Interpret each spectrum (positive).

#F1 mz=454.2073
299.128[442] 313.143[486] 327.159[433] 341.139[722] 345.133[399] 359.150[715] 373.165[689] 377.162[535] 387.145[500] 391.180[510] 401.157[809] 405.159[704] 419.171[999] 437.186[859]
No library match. No confident formula. RT 6.1 min.

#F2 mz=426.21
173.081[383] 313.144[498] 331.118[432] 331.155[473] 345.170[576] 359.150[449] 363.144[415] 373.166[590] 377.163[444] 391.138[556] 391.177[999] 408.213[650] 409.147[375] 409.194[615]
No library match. No confident formula. Fragments with one fitting formula: 173.081 C8H13O4+. RT 6.1 min.

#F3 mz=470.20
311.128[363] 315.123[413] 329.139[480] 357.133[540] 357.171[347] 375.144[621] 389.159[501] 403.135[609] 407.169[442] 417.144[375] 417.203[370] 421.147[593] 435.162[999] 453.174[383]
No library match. No confident formula. RT 6.2 min.

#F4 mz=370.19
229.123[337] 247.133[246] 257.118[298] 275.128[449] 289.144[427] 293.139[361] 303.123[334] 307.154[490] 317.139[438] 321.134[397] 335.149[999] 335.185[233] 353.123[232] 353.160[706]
Likely calcium adduct ion: CaC17H32NO5+. RT 6.2 min.

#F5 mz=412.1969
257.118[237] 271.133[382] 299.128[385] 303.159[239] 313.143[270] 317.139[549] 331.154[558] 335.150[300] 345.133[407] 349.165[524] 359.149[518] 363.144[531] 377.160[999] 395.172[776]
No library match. No confident formula. RT 6.2 min.

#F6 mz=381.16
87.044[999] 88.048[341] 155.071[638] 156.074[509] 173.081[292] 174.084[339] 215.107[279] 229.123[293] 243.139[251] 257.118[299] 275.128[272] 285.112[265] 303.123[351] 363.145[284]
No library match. No confident formula. Fragments with one fitting formula: 173.081 C8H13O4+, 155.071 C8H11O3+, 87.044 C4H7O2+. RT 6.2 min.

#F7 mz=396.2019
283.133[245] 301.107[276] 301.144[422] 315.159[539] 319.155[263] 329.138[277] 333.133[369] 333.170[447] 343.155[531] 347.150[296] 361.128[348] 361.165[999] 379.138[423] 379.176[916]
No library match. No confident formula. RT 6.2 min.

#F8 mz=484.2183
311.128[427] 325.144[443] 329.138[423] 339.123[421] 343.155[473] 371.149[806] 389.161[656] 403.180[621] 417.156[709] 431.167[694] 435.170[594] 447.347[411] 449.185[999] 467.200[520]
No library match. No confident formula. RT 6.2 min.

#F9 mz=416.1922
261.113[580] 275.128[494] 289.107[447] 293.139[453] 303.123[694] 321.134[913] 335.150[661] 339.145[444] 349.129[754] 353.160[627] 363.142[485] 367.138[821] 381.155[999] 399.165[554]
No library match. No confident formula. RT 6.3 min.

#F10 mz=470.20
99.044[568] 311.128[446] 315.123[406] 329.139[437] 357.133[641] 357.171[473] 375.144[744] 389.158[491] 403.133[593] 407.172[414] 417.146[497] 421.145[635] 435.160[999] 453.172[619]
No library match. No confident formula. Fragments with one fitting formula: 99.044 C5H7O2+. RT 6.3 min.

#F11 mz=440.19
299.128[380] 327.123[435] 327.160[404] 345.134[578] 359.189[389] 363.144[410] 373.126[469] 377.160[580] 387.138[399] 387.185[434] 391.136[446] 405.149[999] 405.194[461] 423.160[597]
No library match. No confident formula. RT 6.3 min.

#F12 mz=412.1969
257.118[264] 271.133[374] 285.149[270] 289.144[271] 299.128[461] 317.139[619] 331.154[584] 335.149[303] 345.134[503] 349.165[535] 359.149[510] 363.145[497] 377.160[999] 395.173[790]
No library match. No confident formula. RT 6.3 min.

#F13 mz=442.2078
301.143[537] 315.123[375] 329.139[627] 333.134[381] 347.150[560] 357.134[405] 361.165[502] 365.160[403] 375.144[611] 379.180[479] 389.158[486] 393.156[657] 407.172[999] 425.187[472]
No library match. No confident formula. RT 6.3 min.

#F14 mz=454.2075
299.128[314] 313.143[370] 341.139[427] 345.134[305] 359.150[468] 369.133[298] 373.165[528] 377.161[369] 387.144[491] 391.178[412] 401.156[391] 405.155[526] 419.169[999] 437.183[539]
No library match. No confident formula. RT 6.3 min.

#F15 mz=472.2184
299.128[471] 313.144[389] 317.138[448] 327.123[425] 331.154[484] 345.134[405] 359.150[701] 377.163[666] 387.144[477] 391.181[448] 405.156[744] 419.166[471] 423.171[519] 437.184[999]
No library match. No confident formula. RT 6.3 min.

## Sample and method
Source given for the study: environmental samples
MS platform: Q Exactive
Sample: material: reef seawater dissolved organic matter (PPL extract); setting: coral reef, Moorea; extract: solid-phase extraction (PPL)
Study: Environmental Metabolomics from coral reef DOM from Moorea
